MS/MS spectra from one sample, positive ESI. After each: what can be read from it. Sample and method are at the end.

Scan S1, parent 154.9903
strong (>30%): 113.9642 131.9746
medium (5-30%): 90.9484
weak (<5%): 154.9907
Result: Likely inorganic or metal-containing ion. Observed at 586 s.

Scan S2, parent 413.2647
strong (>30%): 413.2661 [precursor]
medium (5-30%): 84.0815 [C5H10N+] 95.0861 [C7H11+] 149.0963 [C10H13O+] 150.0998
weak (<5%): 81.0705 [C6H9+] 91.9242 98.0837 109.1016 [C8H13+] 123.1172 [C9H15+] 130.0867 [C6H12NO2+] 133.1020 [C10H13+] 135.0804 [C9H11O+] 137.0595 [C8H9O2+] 147.1140 [C6H15N2O2+] 151.1031 177.0919 [C11H13O2+] 191.1070 [C12H15O2+] 325.2414 345.2273 [C18H33O6+ loss of C3H4N2] 391.3456 395.2583
Result: Tentative composition C21H37N2O6+. This spectrum alone may not be enough to confirm it. Observed at 584 s.

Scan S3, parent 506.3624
strong (>30%): 86.0971 [C5H12N+] 104.1076 [C5H14NO+] 125.0002 [C2H6O4P+] 184.0736 [C5H15NO4P+] 506.3612 [precursor]
medium (5-30%): 181.0263 [C5H10O5P+] 240.0994 [C8H19NO5P+]
weak (<5%): 165.0919
Result: A weak lead: LPC O-18:2, C26H52NO6P, [M+H]+. Observed at 580 s.

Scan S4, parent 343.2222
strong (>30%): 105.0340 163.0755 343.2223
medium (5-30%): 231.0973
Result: Tentative formulas, best first: C17H31N2O5+ (score 0.38, explains 96%). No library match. Observed at 583 s.

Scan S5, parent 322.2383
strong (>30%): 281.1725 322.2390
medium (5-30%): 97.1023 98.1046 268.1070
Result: Tentative composition C19H32NO3+. A better scan would help confirm this. Observed at 578 s.

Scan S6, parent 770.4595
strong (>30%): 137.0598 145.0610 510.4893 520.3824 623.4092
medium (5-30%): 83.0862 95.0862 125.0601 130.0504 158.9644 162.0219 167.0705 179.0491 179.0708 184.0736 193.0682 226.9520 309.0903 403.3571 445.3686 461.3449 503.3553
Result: Fragments with one fitting formula: 145.0610 C5H9N2O3+, 130.0504 C5H8NO3+, 125.0601 C7H9O2+, 95.0862 C7H11+, 83.0862 C6H11+. No confident formula. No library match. Observed at 585 s.

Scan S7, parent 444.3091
strong (>30%): 85.0291 [C4H5O2+] 101.0967 [C6H13O+] 149.0963 [C10H13O+] 199.0732 [C6H16O5P+] 299.1619 [C12H28O6P+] 399.2515 [C18H40O7P+ loss of C2H7N]
medium (5-30%): 83.0862 [C6H11+] 98.9849 [H4O4P+] 143.0102 [C2H8O5P+] 150.0995
weak (<5%): 81.0704 109.1014 124.9998 [C2H6O4P+] 145.0503 188.0925 [C8H14NO4+] 309.3459 309.3762
Result: Ion C20H47NO7P+, likely [M+NH4]+ of C20H43O7P; structure open. A better scan would help confirm this. Observed at 582 s.

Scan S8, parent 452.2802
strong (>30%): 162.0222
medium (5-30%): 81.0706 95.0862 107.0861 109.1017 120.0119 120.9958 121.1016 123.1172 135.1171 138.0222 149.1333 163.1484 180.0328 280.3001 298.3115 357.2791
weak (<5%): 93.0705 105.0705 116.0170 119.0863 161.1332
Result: Fragments with one fitting formula: 163.1484 C12H19+, 149.1333 C11H17+, 135.1171 C10H15+, 123.1172 C9H15+, 121.1016 C9H13+, 109.1017 C8H13+, 107.0861 C8H11+, 95.0862 C7H11+, 81.0706 C6H9+. No confident formula. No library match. Observed at 587 s.

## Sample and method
Organism or sample type: Mus musculus
MS platform: Q Exactive
Study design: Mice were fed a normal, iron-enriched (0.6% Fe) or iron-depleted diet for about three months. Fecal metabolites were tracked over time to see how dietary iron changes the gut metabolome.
Time: day 96
Method: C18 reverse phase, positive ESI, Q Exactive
Health: healthy
Treatment: iron-deficient diet
Material: feces
Extract: methanol-water (4:1)
Title: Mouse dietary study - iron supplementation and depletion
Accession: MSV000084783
